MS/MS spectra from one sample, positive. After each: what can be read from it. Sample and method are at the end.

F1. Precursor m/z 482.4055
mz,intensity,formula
81.0701,9,C6H9+
85.1014,21,C6H13+
89.0599,100,
95.0855,14,C7H11+
107.0856,11,C8H11+
109.1014,17,C8H13+
117.0911,8,C6H13O2+
121.1014,8,
123.1170,11,C9H15+
133.0861,68,
151.1121,14,C10H15O+
177.1127,21,
283.1755,41,C12H27O7+
465.3789,18,C25H53O7+ (loss of NH3)
Assignment: Likely formula C25H52O7 ([M+NH4]+, ion C25H56NO7+). Elutes at 660 s.
Structure candidates for C25H52O7 [M+NH4]+, most likely first: CCCCCCCCCCCCCOCCOCCOCCOCCOCCOCCO (0.13) | CCCCCCCCCCCC(C)OCCOCCOCCOCCOCCOCCO (in silico) (0.07) | other (0.80)

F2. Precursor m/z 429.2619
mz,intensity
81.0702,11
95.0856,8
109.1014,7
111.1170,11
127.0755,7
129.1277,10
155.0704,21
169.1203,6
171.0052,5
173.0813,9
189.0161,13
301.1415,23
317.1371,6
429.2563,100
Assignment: Fragments with one fitting formula: 173.0813 C8H13O4+, 155.0704 C8H11O3+, 129.1277 C8H17O+, 127.0755 C7H11O2+, 111.1170 C8H15+, 109.1014 C8H13+, 95.0856 C7H11+, 81.0702 C6H9+. Ranked ion formulas (unconfirmed): C19H42O8P+ (96% of fragment height); C24H38NaO5+ (100% of fragment height). Elutes at 663 s.

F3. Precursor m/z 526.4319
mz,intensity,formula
81.0702,11,C6H9+
85.1014,13,C6H13+
89.0599,100,
95.0493,16,C6H7O+
95.0857,16,C7H11+
101.0963,12,C6H13O+
107.0858,16,C8H11+
109.1013,15,C8H13+
117.0911,13,C6H13O2+
121.1013,13,
133.0861,73,
159.1171,11,C12H15+
177.1125,19,
327.2019,42,C14H31O8+
Assignment: Likely formula C27H56O8 ([M+NH4]+, ion C27H60NO8+). This scan alone may not settle the call. Elutes at 663 s.
Structure candidates for C27H56O8 [M+NH4]+, most likely first: CCCCCCCCCCCCCOCCOCCOCCOCCOCCOCCOCCO (0.11) | CC(C)CCCCCCCCCCOCCOCCOCCOCCOCCOCCOCCO (0.05) | other (0.84)

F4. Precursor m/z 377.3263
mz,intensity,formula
81.0701,15,C6H9+
83.0857,9,C6H11+
85.1014,24,C6H13+
89.0599,100,
95.0857,19,C7H11+
107.0858,14,C8H11+
109.1012,18,C8H13+
121.1012,10,
123.1170,9,C9H15+
133.0862,49,
135.1173,9,C10H15+
151.0968,10,C6H15O4+
195.1229,48,C8H19O5+
359.2963,8,
Assignment: [M+H]+ of C21H44O5; a weak lead is 2-[2-[2-(2-tridecoxyethoxy)ethoxy]ethoxy]ethanol, CCCCCCCCCCCCCOCCOCCOCCOCCO or something close to it. Elutes at 664 s.
Structure candidates for C21H44O5 [M+H]+, most likely first: 2-[2-[2-(2-tridecoxyethoxy)ethoxy]ethoxy]ethanol, CCCCCCCCCCCCCOCCOCCOCCOCCO (0.58) | other (0.42)

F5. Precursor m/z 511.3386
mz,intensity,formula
81.0701,45,C6H9+
93.0700,41,C7H9+
95.0857,41,C7H11+
107.0857,60,C8H11+
109.1014,100,C8H13+
119.0856,39,C9H11+
121.1013,40,
127.1120,61,C8H15O+
145.1013,46,C11H13+
159.1171,55,C12H15+
161.1327,98,C12H17+
201.1641,80,C15H21+
219.1748,93,C15H23O+
237.1851,50,C15H25O2+
Assignment: Best ion formula, uncertain: C27H47N2O7+. This ion alone may not settle the call. Elutes at 670 s.

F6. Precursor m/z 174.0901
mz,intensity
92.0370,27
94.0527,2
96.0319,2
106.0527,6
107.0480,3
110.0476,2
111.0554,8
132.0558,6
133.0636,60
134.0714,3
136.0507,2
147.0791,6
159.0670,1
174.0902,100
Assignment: Fragments with one fitting formula: 134.0714 C7H8N3+, 132.0558 C7H6N3+. Elutes at 672 s.

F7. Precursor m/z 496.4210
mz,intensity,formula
81.0702,18,C6H9+
85.1013,25,C6H13+
89.0599,100,
95.0856,24,C7H11+
97.1014,14,C7H13+
107.0856,16,C8H11+
109.1013,34,C8H13+
117.0912,35,C6H13O2+
121.1013,21,
123.1169,17,C9H15+
133.0861,55,
161.1325,14,C12H17+
177.1130,16,
283.1752,36,C12H27O7+
Assignment: Best ion formula, uncertain: C26H58NO7+. Elutes at 675 s.
Structure candidates for C26H54O7 [M+NH4]+, most likely first: 3,6,9,12,15,18-Hexaoxadotriacontan-1-ol, CCCCCCCCCCCCCCOCCOCCOCCOCCOCCOCCO (0.38) | other (0.62)

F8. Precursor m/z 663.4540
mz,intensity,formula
81.0702,3,
85.0764,4,
93.0702,3,
95.0856,4,C7H11+
107.0858,4,
109.1013,4,
125.0963,3,
327.0786,24,C18H16O4P+
383.1413,42,C22H24O4P+
439.2036,67,C26H32O4P+
495.2665,100,C30H40O4P+
551.3290,51,C34H48O4P+
607.3916,35,C38H56O4P+ (loss of C4H8)
663.4582,15,C42H64O4P+ (precursor)
Assignment: [M+H]+ of C42H63O4P; probably Tris(2,4-di-tert-butylphenyl)phosphate, CC(C)(C)c1ccc(OP(=O)(Oc2ccc(C(C)(C)C)cc2C(C)(C)C)Oc2ccc(C(C)(C)C)cc2C(C)(C)C)c(C(C)(C)C)c1 or a near isomer. Elutes at 675 s.
Structure candidates for C42H63O4P [M+H]+, most likely first: Tris(2,4-di-tert-butylphenyl)phosphate, CC(C)(C)c1ccc(OP(=O)(Oc2ccc(C(C)(C)C)cc2C(C)(C)C)Oc2ccc(C(C)(C)C)cc2C(C)(C)C)c(C(C)(C)C)c1 (0.49) | tris(3,5-ditert-butylphenyl) phosphate, CC(C)(C)c1cc(OP(=O)(Oc2cc(C(C)(C)C)cc(C(C)(C)C)c2)Oc2cc(C(C)(C)C)cc(C(C)(C)C)c2)cc(C(C)(C)C)c1 (0.05) | tris[2-(2,4,4-trimethylpentan-2-yl)phenyl] phosphate, CC(C)(C)CC(C)(C)c1ccccc1OP(=O)(Oc1ccccc1C(C)(C)CC(C)(C)C)Oc1ccccc1C(C)(C)CC(C)(C)C (0.05) | other (0.41)

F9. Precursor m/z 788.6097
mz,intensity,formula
97.1013,4,C7H13+
99.0807,2,
101.0962,11,C6H13O+
115.0755,5,C6H11O2+
115.1119,62,C7H15O+
117.0911,39,C6H13O2+
126.1028,2,
159.1382,4,
173.1539,100,C10H21O2+
175.1331,7,C9H19O3+
231.1958,11,C13H27O3+
233.1746,4,
Assignment: Likely formula C40H82O13 ([M+NH4]+, ion C40H86NO13+). Class: Organooxygen compounds. Elutes at 676 s.
Structure candidates for C40H82O13 [M+NH4]+, most likely first: CCCCOCC(C)OCC(C)OCC(C)OCC(C)OCC(C)OCC(C)OCC(C)OCC(C)OCC(C)OCC(C)OCC(C)OCC(C)O (0.49) | CCCCOC(C)COC(C)COC(C)COC(C)COC(C)COC(C)COC(C)COC(C)COC(C)COC(C)COC(C)COC(C)CO (0.15) | other (0.36)

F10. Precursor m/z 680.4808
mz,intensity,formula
85.0762,3,
93.0701,2,
95.0854,2,
107.0858,3,
109.1014,3,
327.0783,12,C18H16O4P+
383.1410,25,C22H24O4P+
439.2038,54,C26H32O4P+
495.2664,100,C30H40O4P+
551.3287,50,C34H48O4P+
607.3920,52,C38H56O4P+ (loss of C4H11N)
663.4539,30,C42H64O4P+ (loss of NH3)
Assignment: Likely Tris(2,4-di-tert-butylphenyl)phosphate, CC(C)(C)c1ccc(OP(=O)(Oc2ccc(C(C)(C)C)cc2C(C)(C)C)Oc2ccc(C(C)(C)C)cc2C(C)(C)C)c(C(C)(C)C)c1 (C42H63O4P, [M+NH4]+). Class: Organic phosphoric acids and derivatives. Elutes at 677 s.
Structure candidates for C42H63O4P [M+NH4]+, most likely first: Tris(2,4-di-tert-butylphenyl)phosphate, CC(C)(C)c1ccc(OP(=O)(Oc2ccc(C(C)(C)C)cc2C(C)(C)C)Oc2ccc(C(C)(C)C)cc2C(C)(C)C)c(C(C)(C)C)c1 (0.83) | other (0.17)

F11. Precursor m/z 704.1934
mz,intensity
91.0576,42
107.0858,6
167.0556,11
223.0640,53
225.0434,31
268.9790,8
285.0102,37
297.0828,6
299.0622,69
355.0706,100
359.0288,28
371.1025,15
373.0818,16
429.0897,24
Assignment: Reads as siloxane background ion. Elutes at 677 s.

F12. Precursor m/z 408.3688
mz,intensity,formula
83.0859,6,C6H11+
85.1014,88,C6H13+
89.0599,93,
95.0857,5,C7H11+
99.1170,8,C7H15+
107.0706,9,C4H11O3+
117.0912,25,C6H13O2+
133.0861,45,
141.1639,11,C10H21+
151.0971,9,C6H15O4+
177.1126,10,
195.1230,100,C8H19O5+
257.2484,5,
391.3422,17,C22H47O5+ (loss of NH3)
Assignment: [M+NH4]+ of C22H46O5; a weak lead is 2-[2-[2-(2-tetradecoxyethoxy)ethoxy]ethoxy]ethanol, CCCCCCCCCCCCCCOCCOCCOCCOCCO or something close to it. Class: Organooxygen compounds. Elutes at 679 s.
Structure candidates for C22H46O5 [M+NH4]+, most likely first: CCCCCCCCCCOCC(C)OCC(C)OCC(C)OCC(C)O (0.25) | 2-[2-[2-(2-tetradecoxyethoxy)ethoxy]ethoxy]ethanol, CCCCCCCCCCCCCCOCCOCCOCCOCCO (0.14) | 1-[2-[2-[2-(2-butoxyethoxy)ethoxy]ethoxy]ethoxy]decane, CCCCCCCCCCOCCOCCOCCOCCOCCCC (0.10) | other (0.51)

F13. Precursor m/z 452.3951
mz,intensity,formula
81.0704,10,C6H9+
85.1014,16,C6H13+
89.0599,100,
95.0857,13,C7H11+
107.0858,7,C8H11+
109.1014,13,C8H13+
111.0807,10,C7H11O+
133.0861,78,
149.0237,26,
151.0969,7,C6H15O4+
177.1121,13,
219.1751,22,C15H23O+
239.1493,74,C10H23O6+
435.3686,10,C24H51O6+ (loss of NH3)
Assignment: Likely formula C24H50O6 ([M+NH4]+, ion C24H54NO6+). Elutes at 679 s.
Structure candidates for C24H50O6 [M+NH4]+, most likely first: CCCCCCCCCCCCCCOCCOCCOCCOCCOCCO (0.30) | CCCCCCCCCCCCC(C)OCCOCCOCCOCCOCCO (in silico) (0.06) | CCCCCCCCCCCC(CC)OCCOCCOCCOCCOCCO (in silico) (0.03) | other (0.61)

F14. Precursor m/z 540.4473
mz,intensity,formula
83.0858,5,C6H11+
85.1014,17,C6H13+
87.0443,4,
89.0599,100,
97.1013,6,C7H13+
107.0704,3,
111.1170,4,
117.0912,4,C6H13O2+
133.0861,56,
177.1124,16,
285.2792,6,C18H37O2+
327.2018,9,C14H31O8+
329.3049,3,
523.4208,14,C28H59O8+ (loss of NH3)
Assignment: [M+NH4]+ of C28H58O8; a weak lead is CCCCCCCCCCCCCCOCCOCCOCCOCCOCCOCCOCCO or something close to it. Class: Organooxygen compounds. Elutes at 680 s.
Structure candidates for C28H58O8 [M+NH4]+, most likely first: CCCCCCCCCCCCCCOCCOCCOCCOCCOCCOCCOCCO (0.50) | other (0.50)

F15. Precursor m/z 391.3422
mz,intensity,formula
81.0702,9,C6H9+
83.0857,9,C6H11+
85.1014,60,C6H13+
89.0598,17,
95.0856,14,C7H11+
97.1014,7,C7H13+
107.0858,7,C8H11+
109.1016,14,C8H13+
117.0909,17,C6H13O2+
121.1015,8,
133.0860,7,
149.0236,100,
167.0342,12,
195.1228,7,C8H19O5+
Assignment: Likely formula C22H46O5 ([M+H]+, ion C22H47O5+). Elutes at 680 s.
Structure candidates for C22H46O5 [M+H]+, most likely first: 2-[2-[2-(2-tetradecoxyethoxy)ethoxy]ethoxy]ethanol, CCCCCCCCCCCCCCOCCOCCOCCOCCO (0.08) | CCCCCCCCCCOCC(C)OCC(C)OCC(C)OCC(C)O (0.04) | other (0.88)

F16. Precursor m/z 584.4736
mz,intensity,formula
81.0702,6,C6H9+
83.0858,7,C6H11+
85.1014,16,C6H13+
87.0444,5,C4H7O2+
89.0599,100,C4H9O2+
95.0856,8,C7H11+
97.1013,7,C7H13+
107.0856,5,C8H11+
109.1011,6,C8H13+
117.0911,6,C6H13O2+
133.0861,56,
177.1124,16,C8H17O4+
285.2783,5,C18H37O2+
567.4486,11,C30H63O9+ (loss of NH3)
Assignment: [M+NH4]+ of C30H62O9; a weak lead is CCCCCCCCCCCCCCOCCOCCOCCOCCOCCOCCOCCOCCO or something close to it. Elutes at 681 s.
Structure candidates for C30H62O9 [M+NH4]+, most likely first: CCCCCCCCCCCCCCOCCOCCOCCOCCOCCOCCOCCOCCO (0.43) | other (0.57)

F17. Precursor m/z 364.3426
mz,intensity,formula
83.0858,3,
85.1014,16,C6H13+
89.0599,100,
97.1013,2,
107.0704,7,C4H11O3+
130.0866,3,
133.0861,27,
151.0968,72,C6H15O4+
347.3163,18,C20H43O4+ (loss of NH3)
Assignment: [M+NH4]+ of C20H42O4; a weak lead is 2-[2-(2-tetradecoxyethoxy)ethoxy]ethanol, CCCCCCCCCCCCCCOCCOCCOCCO or something close to it. Elutes at 684 s.
Structure candidates for C20H42O4 [M+NH4]+, most likely first: 2-[2-(2-tetradecoxyethoxy)ethoxy]ethanol, CCCCCCCCCCCCCCOCCOCCOCCO (0.45) | other (0.55)

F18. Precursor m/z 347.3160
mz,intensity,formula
81.0702,12,C6H9+
83.0859,7,C6H11+
85.1016,22,C6H13+
89.0599,100,
95.0857,12,C7H11+
97.1014,8,C7H13+
107.0704,7,C4H11O3+
107.0856,8,C8H11+
109.1014,13,C8H13+
123.1172,10,C9H15+
133.0859,19,
133.1012,6,
151.0968,27,C6H15O4+
329.2855,6,
Assignment: [M+H]+ of C20H42O4; a weak lead is 2-[2-(2-tetradecoxyethoxy)ethoxy]ethanol, CCCCCCCCCCCCCCOCCOCCOCCO or something close to it. Elutes at 685 s.
Structure candidates for C20H42O4 [M+H]+, most likely first: 2-[2-(2-tetradecoxyethoxy)ethoxy]ethanol, CCCCCCCCCCCCCCOCCOCCOCCO (0.69) | other (0.31)

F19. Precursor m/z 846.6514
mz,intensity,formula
97.1013,4,C7H13+
99.0806,3,
101.0963,11,C6H13O+
115.0757,5,C6H11O2+
115.1119,68,C7H15O+
117.0912,41,C6H13O2+
159.1379,4,
173.1539,100,C10H21O2+
175.1332,9,C9H19O3+
231.1959,9,C13H27O3+
233.1748,4,
447.3478,2,
Assignment: Likely formula C43H88O14 ([M+NH4]+, ion C43H92NO14+). Elutes at 687 s.
Structure candidates for C43H88O14 [M+NH4]+, most likely first: CCCCOCC(C)OCC(C)OCC(C)OCC(C)OCC(C)OCC(C)OCC(C)OCC(C)OCC(C)OCC(C)OCC(C)OCC(C)OCC(C)O (in silico) (0.17) | CCCCOC(C)COC(C)COC(C)COC(C)COC(C)COC(C)COC(C)COC(C)COC(C)COC(C)COC(C)COC(C)COC(C)CO (0.09) | other (0.74)

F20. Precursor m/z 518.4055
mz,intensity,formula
81.0701,41,C6H9+
83.0858,35,C6H11+
95.0857,69,C7H11+
97.1013,55,C7H13+
107.0857,51,C8H11+
109.1014,41,C8H13+
121.1013,24,
123.1170,38,C9H15+
125.0962,61,C8H13O+
189.1122,56,C9H17O4+
227.1281,100,C12H19O4+
245.1384,51,C12H21O5+
313.2740,82,C19H37O3+
483.3683,86,C28H51O6+ (loss of H2O + NH3)
Assignment: Best ion formula, uncertain: C28H56NO7+. Elutes at 688 s.

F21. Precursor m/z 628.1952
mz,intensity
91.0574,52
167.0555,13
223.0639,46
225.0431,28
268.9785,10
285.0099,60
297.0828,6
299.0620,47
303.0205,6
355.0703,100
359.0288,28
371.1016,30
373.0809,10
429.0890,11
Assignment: Reads as siloxane background ion. Elutes at 693 s.

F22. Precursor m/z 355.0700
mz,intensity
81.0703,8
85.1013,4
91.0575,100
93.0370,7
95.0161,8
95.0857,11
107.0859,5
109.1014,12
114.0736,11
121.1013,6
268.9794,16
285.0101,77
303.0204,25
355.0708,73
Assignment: Fragments with one fitting formula: 109.1014 C8H13+, 107.0859 C8H11+, 95.0857 C7H11+, 81.0703 C6H9+. Elutes at 693 s.

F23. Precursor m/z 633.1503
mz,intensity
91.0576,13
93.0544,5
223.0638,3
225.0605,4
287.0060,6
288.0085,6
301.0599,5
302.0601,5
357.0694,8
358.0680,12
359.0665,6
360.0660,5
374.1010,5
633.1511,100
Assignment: Fragments with one fitting formula: 93.0544 C3H9O3+. Elutes at 693 s.

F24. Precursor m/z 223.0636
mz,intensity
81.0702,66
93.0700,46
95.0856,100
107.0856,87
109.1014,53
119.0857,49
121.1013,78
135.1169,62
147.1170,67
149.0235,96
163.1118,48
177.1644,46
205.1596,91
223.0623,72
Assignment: Fragments with one fitting formula: 119.0857 C9H11+, 107.0856 C8H11+, 95.0856 C7H11+, 93.0700 C7H9+, 81.0702 C6H9+. Elutes at 694 s.

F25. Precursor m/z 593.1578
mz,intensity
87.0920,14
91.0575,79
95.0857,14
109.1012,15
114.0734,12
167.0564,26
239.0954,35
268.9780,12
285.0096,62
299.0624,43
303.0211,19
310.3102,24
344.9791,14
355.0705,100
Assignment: Reads as siloxane background ion. Elutes at 694 s.

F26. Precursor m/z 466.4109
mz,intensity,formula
83.0858,5,C6H11+
85.1013,20,C6H13+
89.0599,100,
97.1013,7,C7H13+
107.0704,3,
111.1171,3,
130.0864,3,
133.0861,61,
151.0969,5,C6H15O4+
177.1126,11,
195.1231,4,C8H19O5+
239.1493,26,C10H23O6+
299.2954,5,
449.3842,27,C25H53O6+ (loss of NH3)
Assignment: [M+NH4]+ of C25H52O6; a weak lead is CCCCCCCCCCCCCCCOCCOCCOCCOCCOCCO or something close to it. Elutes at 697 s.
Structure candidates for C25H52O6 [M+NH4]+, most likely first: CCCCCCCCCCCCCCCOCCOCCOCCOCCOCCO (0.53) | other (0.47)

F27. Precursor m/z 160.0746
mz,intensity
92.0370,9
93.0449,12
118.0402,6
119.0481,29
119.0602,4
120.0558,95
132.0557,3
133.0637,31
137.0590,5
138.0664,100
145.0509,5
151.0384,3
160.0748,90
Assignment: Losses from the precursor: HCN to 133.0637. Fragments with one fitting formula: 145.0509 C7H5N4+, 120.0558 C6H6N3+, 118.0402 C6H4N3+, 93.0449 C5H5N2+. Elutes at 697 s.

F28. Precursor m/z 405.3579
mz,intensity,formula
81.0702,9,C6H9+
83.0857,11,C6H11+
85.1013,25,C6H13+
89.0599,100,
95.0855,14,C7H11+
97.1013,9,C7H13+
107.0858,7,C8H11+
109.1013,13,C8H13+
121.1011,7,
123.1170,8,C9H15+
133.0861,33,
151.0959,7,C6H15O4+
167.0859,8,
195.1225,22,C8H19O5+
Assignment: [M+H]+ of C23H48O5; a weak lead is 2-[2-[2-(2-pentadecoxyethoxy)ethoxy]ethoxy]ethanol, CCCCCCCCCCCCCCCOCCOCCOCCOCCO or something close to it. Class: Organooxygen compounds. Elutes at 698 s.
Structure candidates for C23H48O5 [M+H]+, most likely first: 2-[2-[2-(2-pentadecoxyethoxy)ethoxy]ethoxy]ethanol, CCCCCCCCCCCCCCCOCCOCCOCCOCCO (0.66) | other (0.34)

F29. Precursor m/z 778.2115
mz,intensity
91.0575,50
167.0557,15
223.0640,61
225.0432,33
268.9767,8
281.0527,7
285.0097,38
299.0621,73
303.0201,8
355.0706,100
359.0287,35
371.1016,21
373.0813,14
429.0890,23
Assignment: Reads as siloxane background ion. Elutes at 698 s.

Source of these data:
Source given for the study: environmental samples
Instrument: Q Exactive
Material: aerosol filter extract
Study: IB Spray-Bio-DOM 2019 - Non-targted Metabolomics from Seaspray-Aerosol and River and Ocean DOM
